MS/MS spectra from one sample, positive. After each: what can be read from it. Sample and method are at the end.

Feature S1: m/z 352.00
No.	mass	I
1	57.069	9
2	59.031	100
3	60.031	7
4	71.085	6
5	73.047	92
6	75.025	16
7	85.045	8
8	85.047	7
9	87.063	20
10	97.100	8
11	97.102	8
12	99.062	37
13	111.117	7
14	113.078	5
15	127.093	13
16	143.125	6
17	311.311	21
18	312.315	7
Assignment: Small ions: 111.117 C8H15+, 57.069 C4H9+. No confident formula. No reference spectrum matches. Observed at 18.1 min.

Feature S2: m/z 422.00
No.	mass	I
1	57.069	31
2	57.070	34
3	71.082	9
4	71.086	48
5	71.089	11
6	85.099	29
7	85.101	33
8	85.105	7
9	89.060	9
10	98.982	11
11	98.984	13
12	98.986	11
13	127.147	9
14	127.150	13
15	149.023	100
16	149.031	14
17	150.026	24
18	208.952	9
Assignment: Small ions: 149.023 C8H5O3+, 89.060 C4H9O2+, 85.101 C6H13+, 71.086 C5H11+, 57.070 C4H9+. No confident formula. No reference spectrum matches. Observed at 18.1 min.

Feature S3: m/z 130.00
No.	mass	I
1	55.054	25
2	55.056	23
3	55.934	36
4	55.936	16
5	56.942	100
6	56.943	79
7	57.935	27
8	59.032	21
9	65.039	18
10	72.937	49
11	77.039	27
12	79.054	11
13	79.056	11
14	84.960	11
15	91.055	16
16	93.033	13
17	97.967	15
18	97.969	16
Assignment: No confident formula. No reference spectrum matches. Observed at 18.1 min.

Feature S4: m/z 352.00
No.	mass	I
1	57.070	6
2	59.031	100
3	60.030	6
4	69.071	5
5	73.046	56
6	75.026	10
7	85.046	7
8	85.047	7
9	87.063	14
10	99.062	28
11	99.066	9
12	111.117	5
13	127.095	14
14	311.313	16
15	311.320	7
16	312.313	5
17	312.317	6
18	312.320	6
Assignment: Small ions: 111.117 C8H15+, 57.070 C4H9+. No confident formula. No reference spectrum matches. Observed at 18.1 min.

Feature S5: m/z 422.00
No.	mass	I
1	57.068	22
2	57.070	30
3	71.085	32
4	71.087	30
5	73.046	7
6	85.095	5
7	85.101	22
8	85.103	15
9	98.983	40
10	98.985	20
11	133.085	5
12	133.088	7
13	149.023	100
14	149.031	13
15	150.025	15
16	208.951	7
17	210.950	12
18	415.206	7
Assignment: Small ions: 85.101 C6H13+, 57.070 C4H9+. No confident formula. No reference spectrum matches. Observed at 18.1 min.

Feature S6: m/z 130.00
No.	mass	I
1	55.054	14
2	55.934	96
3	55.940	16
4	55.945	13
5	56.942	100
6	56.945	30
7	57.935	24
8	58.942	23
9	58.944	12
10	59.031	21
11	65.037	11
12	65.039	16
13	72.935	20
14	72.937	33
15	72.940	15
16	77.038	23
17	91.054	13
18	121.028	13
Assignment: No confident formula. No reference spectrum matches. Observed at 18.1 min.

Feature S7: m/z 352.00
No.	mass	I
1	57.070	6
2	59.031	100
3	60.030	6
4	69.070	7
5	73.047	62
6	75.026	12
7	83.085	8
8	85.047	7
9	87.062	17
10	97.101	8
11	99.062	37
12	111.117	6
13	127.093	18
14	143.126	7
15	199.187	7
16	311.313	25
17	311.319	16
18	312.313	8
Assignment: Small ions: 111.117 C8H15+, 69.070 C5H9+, 57.070 C4H9+. No confident formula. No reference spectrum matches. Observed at 18.1 min.

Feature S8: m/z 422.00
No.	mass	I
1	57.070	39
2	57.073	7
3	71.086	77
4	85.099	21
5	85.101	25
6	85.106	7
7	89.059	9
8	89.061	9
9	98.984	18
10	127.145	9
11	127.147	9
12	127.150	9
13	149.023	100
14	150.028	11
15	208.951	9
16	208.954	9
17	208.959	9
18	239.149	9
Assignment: Reads as metal adduct ion. (p = 0.67). Observed at 18.1 min.

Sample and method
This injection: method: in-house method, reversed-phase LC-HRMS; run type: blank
Tags: Network
